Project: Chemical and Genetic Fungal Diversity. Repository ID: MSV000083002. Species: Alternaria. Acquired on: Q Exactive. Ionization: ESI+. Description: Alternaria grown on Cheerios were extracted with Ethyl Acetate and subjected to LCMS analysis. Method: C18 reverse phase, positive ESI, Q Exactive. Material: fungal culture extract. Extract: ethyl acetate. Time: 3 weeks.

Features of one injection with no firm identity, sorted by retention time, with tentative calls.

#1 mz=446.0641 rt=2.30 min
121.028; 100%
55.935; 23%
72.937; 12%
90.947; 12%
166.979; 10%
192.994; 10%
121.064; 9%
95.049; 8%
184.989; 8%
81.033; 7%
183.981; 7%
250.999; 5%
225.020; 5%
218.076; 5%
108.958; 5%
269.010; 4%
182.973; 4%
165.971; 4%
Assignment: Small ions: 121.064 C8H9O+, 95.049 C6H7O+, 81.033 C5H5O+. No formula scored well. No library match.

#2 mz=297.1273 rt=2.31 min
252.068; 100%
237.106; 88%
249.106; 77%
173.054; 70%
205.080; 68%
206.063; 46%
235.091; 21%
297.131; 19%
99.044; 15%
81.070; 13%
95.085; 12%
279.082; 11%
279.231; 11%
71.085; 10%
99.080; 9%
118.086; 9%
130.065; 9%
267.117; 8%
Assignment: Ion formula probably C9H18N6NaO4+. Estimated probability 0.55.
Peak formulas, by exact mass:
71.085 = C5H11+
99.044 = C5H7O2+
118.086 = C5H12NO2+
205.080 = C6H10N6NaO+
235.091 = C7H12N6NaO2+
237.106 = C7H14N6NaO2+
249.106 = C8H14N6NaO2+
267.117 = C8H16N6NaO3+
Candidates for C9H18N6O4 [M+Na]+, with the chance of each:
COCNc1nc(NCOC)nc(N(CO)CO)n1 (0.08)
COCN(COC)c1nc(N)nc(N(CO)CO)n1 (0.07)
COCN(CO)c1nc(N)nc(N(CO)COC)n1 (in silico) (0.07)
none of these (0.78)

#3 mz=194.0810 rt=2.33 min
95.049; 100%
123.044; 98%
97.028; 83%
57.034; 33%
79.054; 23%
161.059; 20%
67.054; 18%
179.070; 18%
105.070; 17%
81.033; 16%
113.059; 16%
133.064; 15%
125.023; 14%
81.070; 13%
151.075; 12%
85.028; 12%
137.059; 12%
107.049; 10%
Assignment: Composition C10H12NO3+; not identified further. This scan alone may not settle the call. Estimated probability 0.90.
Peak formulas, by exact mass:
57.034 = C3H5O+
67.054 = C5H7+
79.054 = C6H7+
81.033 = C5H5O+
81.070 = C6H9+
85.028 = C4H5O2+
95.049 = C6H7O+
97.028 = C5H5O2+
105.070 = C8H9+
107.049 = C7H7O+
113.059 = C6H9O2+
123.044 = C7H7O2+
125.023 = C6H5O3+
133.064 = C9H9O+
137.059 = C8H9O2+
151.075 = C9H11O2+

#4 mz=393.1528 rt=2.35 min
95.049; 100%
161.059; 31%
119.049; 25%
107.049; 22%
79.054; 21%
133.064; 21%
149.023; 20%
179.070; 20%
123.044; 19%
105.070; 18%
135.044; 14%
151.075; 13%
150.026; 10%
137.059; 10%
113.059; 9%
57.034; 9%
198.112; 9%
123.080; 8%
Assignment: Ion formula probably C20H25O8+. Estimated probability 0.81.
Peak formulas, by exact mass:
57.034 = C3H5O+
79.054 = C6H7+
95.049 = C6H7O+
105.070 = C8H9+
107.049 = C7H7O+
113.059 = C6H9O2+
119.049 = C8H7O+
123.044 = C7H7O2+
123.080 = C8H11O+
133.064 = C9H9O+
135.044 = C8H7O2+
137.059 = C8H9O2+
149.023 = C8H5O3+
151.075 = C9H11O2+
161.059 = C10H9O2+
179.070 = C10H11O3+
Candidates, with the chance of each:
Vermiculine, CC(=O)CC1CCC(=O)C=CC(=O)OC(CC(C)=O)CCC(=O)C=CC(=O)O1 as [M+H]+ (0.19)
Diplopyrone, CC(O)C1C=CC2OC(=O)C=CC2O1 as [2M+H]+ (0.10)
Diplobifuranylone D, CC(O)C1C=CC(C2C=CC(=O)O2)O1 as [2M+H]+ (0.03)
none of these (0.68)

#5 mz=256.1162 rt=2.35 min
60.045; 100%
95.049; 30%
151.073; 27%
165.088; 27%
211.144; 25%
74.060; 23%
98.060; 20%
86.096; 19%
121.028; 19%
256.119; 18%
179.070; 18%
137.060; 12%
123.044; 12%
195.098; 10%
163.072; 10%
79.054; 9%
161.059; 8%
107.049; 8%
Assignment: Ion formula probably C12H18NO5+. Estimated probability 0.59.
Peak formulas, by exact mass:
60.045 = C2H6NO+
74.060 = C3H8NO+
79.054 = C6H7+
86.096 = C5H12N+
95.049 = C6H7O+
98.060 = C5H8NO+
107.049 = C7H7O+
121.028 = C7H5O2+
123.044 = C7H7O2+
137.060 = C8H9O2+
161.059 = C10H9O2+
179.070 = C10H11O3+
256.119 = C12H18NO5+ (precursor)

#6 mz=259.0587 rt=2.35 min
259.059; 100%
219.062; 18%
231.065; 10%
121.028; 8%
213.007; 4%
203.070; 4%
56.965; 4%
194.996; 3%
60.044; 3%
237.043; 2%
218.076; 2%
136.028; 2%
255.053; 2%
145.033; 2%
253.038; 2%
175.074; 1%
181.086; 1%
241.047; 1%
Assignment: Composition C14H11O5+; not identified further. This scan alone may not settle the call.

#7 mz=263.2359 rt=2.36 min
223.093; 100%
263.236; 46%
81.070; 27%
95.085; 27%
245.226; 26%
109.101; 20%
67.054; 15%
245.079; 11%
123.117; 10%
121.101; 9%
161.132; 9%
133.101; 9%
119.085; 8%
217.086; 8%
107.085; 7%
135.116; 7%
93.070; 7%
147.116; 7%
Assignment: Composition C18H31O+; not identified further. Estimated probability 1.00.
Peak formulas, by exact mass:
67.054 = C5H7+
81.070 = C6H9+
93.070 = C7H9+
95.085 = C7H11+
107.085 = C8H11+
109.101 = C8H13+
119.085 = C9H11+
121.101 = C9H13+
123.117 = C9H15+
133.101 = C10H13+
135.116 = C10H15+
147.116 = C11H15+
161.132 = C12H17+
245.226 = C18H29+
263.236 = C18H31O+ (precursor)

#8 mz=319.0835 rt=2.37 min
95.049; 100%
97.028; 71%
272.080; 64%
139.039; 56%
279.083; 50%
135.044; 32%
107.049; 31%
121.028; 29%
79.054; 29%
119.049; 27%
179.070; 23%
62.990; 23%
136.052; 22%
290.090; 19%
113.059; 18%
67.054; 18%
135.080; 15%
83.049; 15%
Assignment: Ion formula probably C13H19O7S+. Estimated probability 0.63.
Peak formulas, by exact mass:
62.990 = CH3OS+
67.054 = C5H7+
79.054 = C6H7+
83.049 = C5H7O+
95.049 = C6H7O+
97.028 = C5H5O2+
107.049 = C7H7O+
113.059 = C6H9O2+
119.049 = C8H7O+
121.028 = C7H5O2+
135.044 = C8H7O2+
135.080 = C9H11O+
136.052 = C8H8O2+•
139.039 = C7H7O3+
179.070 = C10H11O3+

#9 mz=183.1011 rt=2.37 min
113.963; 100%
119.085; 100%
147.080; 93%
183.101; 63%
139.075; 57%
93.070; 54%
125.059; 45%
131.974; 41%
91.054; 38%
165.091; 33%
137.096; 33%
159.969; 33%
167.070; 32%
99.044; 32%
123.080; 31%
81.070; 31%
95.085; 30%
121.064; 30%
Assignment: Ion C10H15O3+, likely [M+H]+ of C10H14O3; structure open. Estimated probability 0.94.
Peak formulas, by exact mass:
81.070 = C6H9+
91.054 = C7H7+
93.070 = C7H9+
95.085 = C7H11+
99.044 = C5H7O2+
119.085 = C9H11+
121.064 = C8H9O+
123.080 = C8H11O+
125.059 = C7H9O2+
137.096 = C9H13O+
139.075 = C8H11O2+
147.080 = C10H11O+
165.091 = C10H13O2+
167.070 = C9H11O3+
183.101 = C10H15O3+ (precursor)

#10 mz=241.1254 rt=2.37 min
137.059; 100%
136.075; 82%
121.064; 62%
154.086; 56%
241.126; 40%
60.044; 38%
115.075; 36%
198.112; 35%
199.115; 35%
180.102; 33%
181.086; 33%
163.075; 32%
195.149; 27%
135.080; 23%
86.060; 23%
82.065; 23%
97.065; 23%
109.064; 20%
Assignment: The ion at 121.064 would be the monomer if this is a proton-bound dimer. Precursor loses C2H2O to 199.115. Small ions: 137.059 C8H9O2+, 135.080 C9H11O+, 121.064 C8H9O+, 115.075 C6H11O2+, 109.064 C7H9O+, 97.065 C6H9O+, 86.060 C4H8NO+, 82.065 C5H8N+, 60.044 C2H6NO+. No formula scored well. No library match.

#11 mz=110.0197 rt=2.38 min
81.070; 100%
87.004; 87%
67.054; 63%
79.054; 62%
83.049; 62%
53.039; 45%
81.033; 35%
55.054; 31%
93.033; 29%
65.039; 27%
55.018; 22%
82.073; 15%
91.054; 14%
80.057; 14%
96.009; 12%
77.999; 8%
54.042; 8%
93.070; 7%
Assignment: Small ions: 65.039 C5H5+, 55.018 C3H3O+. No formula scored well. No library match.

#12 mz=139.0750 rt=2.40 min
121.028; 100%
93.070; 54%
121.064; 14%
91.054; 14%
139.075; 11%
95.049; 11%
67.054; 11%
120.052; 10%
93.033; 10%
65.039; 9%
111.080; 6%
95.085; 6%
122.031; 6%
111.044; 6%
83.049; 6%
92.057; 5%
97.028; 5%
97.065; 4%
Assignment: Composition C8H11O2+; not identified further.

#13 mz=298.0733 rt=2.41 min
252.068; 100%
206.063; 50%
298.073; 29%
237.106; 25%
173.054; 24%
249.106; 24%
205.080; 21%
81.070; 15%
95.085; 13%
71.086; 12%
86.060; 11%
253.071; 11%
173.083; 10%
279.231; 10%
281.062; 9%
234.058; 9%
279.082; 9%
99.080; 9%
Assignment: Ion C13H16NO5S+, likely [M+H]+ of C13H15NO5S; structure open. This scan alone may not settle the call. Estimated probability 0.85.
Peak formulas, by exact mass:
71.086 = C5H11+
81.070 = C6H9+
86.060 = C4H8NO+
95.085 = C7H11+
99.080 = C6H11O+
173.083 = C11H11NO+•
206.063 = C11H12NOS+
234.058 = C12H12NO2S+
252.068 = C12H14NO3S+
298.073 = C13H16NO5S+ (precursor)

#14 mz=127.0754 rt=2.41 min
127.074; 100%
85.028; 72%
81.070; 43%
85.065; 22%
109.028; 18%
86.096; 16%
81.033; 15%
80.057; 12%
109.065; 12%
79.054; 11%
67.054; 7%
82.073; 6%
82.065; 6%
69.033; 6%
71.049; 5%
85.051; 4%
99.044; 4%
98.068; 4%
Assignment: Precursor loses C2H2O to 85.065, C3H6 to 85.028, CH2O2 to 81.070, C2H6O to 81.033. Small ions: 109.065 C7H9O+, 99.044 C5H7O2+, 85.065 C5H9O+, 85.028 C4H5O2+, 82.065 C5H8N+, 81.070 C6H9+, 81.033 C5H5O+, 79.054 C6H7+, 71.049 C4H7O+, 69.033 C4H5O+, 67.054 C5H7+. No formula scored well. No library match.

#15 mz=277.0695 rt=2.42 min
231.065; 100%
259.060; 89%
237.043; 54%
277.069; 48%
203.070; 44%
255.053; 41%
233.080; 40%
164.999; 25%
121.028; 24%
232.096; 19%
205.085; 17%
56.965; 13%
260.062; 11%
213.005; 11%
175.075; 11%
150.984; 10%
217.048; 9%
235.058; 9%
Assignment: Ion C14H13O6+, likely [M+H]+ of C14H12O6; structure open. This scan alone may not settle the call. Estimated probability 0.76.
Peak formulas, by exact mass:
121.028 = C7H5O2+
175.075 = C11H11O2+
203.070 = C12H11O3+
205.085 = C12H13O3+
217.048 = C12H9O4+
231.065 = C13H11O4+
233.080 = C13H13O4+
259.060 = C14H11O5+
277.069 = C14H13O6+ (precursor)

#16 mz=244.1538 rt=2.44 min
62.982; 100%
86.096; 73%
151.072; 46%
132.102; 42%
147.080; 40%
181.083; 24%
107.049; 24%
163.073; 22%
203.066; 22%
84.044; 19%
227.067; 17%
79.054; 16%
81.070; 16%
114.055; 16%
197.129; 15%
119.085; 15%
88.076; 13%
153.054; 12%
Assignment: Composition C12H22NO4+; not identified further. Estimated probability 0.93.
Peak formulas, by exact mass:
79.054 = C6H7+
81.070 = C6H9+
84.044 = C4H6NO+
86.096 = C5H12N+
88.076 = C4H10NO+
107.049 = C7H7O+
114.055 = C5H8NO2+
119.085 = C9H11+
132.102 = C6H14NO2+
147.080 = C10H11O+

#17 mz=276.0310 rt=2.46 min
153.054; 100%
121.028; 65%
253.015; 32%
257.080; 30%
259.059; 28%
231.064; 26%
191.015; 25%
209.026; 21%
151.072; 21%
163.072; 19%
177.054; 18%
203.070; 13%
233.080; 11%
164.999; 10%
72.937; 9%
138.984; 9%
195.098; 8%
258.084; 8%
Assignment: Reads as calcium adduct ion (CaC7H14N3O4S+). Estimated probability 0.57.

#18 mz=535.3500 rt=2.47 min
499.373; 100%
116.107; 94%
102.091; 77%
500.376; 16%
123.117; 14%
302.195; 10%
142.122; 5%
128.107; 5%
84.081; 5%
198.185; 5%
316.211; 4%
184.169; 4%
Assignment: Precursor loses HCl to 499.373. Small ions: 142.122 C8H16NO+, 123.117 C9H15+, 116.107 C6H14NO+, 102.091 C5H12NO+. No formula scored well. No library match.

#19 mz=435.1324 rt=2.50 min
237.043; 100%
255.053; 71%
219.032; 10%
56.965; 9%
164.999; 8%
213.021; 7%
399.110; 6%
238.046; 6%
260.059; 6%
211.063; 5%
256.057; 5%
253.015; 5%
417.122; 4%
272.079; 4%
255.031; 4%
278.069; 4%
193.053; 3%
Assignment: Tentative formulas, best first: C19H23N4O6S+ (83% of fragment height). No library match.

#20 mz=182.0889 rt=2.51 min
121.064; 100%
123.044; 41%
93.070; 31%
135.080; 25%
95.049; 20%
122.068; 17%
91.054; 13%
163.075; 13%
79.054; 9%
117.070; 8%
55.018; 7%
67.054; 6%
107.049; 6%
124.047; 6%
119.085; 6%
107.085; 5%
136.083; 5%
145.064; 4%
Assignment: Ion C10H13O3+, likely [M+H]+ of C10H12O3; structure open. What was isolated is the M+1 isotope of that ion. Estimated probability 0.80.

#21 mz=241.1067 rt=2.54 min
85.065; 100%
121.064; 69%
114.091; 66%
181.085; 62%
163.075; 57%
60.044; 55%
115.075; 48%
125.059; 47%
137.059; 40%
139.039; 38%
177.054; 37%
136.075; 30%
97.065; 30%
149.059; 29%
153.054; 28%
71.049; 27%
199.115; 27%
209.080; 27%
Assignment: Ion C12H17O5+, likely [M+H]+ of C12H16O5; structure open. Estimated probability 0.81.
Peak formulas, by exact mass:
71.049 = C4H7O+
85.065 = C5H9O+
97.065 = C6H9O+
115.075 = C6H11O2+
121.064 = C8H9O+
125.059 = C7H9O2+
137.059 = C8H9O2+
139.039 = C7H7O3+
149.059 = C9H9O2+
153.054 = C8H9O3+
163.075 = C10H11O2+
177.054 = C10H9O3+
181.085 = C10H13O3+
209.080 = C11H13O4+

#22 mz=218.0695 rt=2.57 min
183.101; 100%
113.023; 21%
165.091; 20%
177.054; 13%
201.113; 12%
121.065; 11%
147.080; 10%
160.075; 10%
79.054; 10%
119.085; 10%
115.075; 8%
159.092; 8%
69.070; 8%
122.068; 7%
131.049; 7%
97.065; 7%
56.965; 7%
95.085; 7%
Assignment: Small ions: 115.075 C6H11O2+, 97.065 C6H9O+, 79.054 C6H7+, 69.070 C5H9+. No formula scored well. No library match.

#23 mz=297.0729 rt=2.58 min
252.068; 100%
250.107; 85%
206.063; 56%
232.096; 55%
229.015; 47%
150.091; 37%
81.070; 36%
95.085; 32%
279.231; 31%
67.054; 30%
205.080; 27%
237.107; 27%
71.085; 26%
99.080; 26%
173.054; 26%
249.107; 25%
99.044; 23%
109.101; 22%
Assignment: Small ions: 150.091 C9H12NO+, 109.101 C8H13+, 99.080 C6H11O+, 99.044 C5H7O2+, 95.085 C7H11+, 81.070 C6H9+, 71.085 C5H11+, 67.054 C5H7+. No formula scored well. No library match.

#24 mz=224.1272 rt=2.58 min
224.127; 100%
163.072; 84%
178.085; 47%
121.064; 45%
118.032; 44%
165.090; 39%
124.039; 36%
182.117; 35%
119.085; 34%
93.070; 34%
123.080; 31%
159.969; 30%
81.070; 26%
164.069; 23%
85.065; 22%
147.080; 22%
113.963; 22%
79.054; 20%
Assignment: Composition C12H18NO3+; not identified further. This scan alone may not settle the call. Estimated probability 0.97.
Peak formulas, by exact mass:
79.054 = C6H7+
81.070 = C6H9+
85.065 = C5H9O+
93.070 = C7H9+
119.085 = C9H11+
121.064 = C8H9O+
123.080 = C8H11O+
124.039 = C6H6NO2+
147.080 = C10H11O+
165.090 = C10H13O2+
178.085 = C10H12NO2+
182.117 = C10H16NO2+
224.127 = C12H18NO3+ (precursor)

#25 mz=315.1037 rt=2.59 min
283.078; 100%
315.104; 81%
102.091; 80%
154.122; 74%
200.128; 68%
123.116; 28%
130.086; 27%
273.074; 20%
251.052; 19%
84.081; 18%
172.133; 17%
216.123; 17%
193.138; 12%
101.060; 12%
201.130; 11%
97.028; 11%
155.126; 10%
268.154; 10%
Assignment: Precursor loses CH4O to 283.078. Small ions: 102.091 C5H12NO+, 101.060 C5H9O2+, 97.028 C5H5O2+, 84.081 C5H10N+. No formula scored well. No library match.
